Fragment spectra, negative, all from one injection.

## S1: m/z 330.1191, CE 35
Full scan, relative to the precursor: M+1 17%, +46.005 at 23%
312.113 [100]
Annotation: Tentative composition C14H20NO8-. tR 21.6 min.

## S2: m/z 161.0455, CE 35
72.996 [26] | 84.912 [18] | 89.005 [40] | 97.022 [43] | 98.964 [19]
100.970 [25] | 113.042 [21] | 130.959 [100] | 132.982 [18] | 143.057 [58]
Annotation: Tentative composition C6H9O5-. Some main peaks are unassigned, so the spectrum may be mixed. The spectrum may be mixed. tR 17.2 min.

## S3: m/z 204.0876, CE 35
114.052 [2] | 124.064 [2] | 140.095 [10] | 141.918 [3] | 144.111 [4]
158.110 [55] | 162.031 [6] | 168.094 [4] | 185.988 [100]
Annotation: Tentative composition C8H14NO5-. Some main peaks are unassigned, so the spectrum may be mixed. The spectrum may be mixed. tR 22.1 min.

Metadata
Listed for the study as a whole: Petroselinum crispum, blank sample
Acquired on: LTQ-FT (Thermo Fisher Scientific)
Sample: cultivar: Paramount; treatment: greenhouse grown; tissue: shoot
Data set: LC-MS analysis of parsley
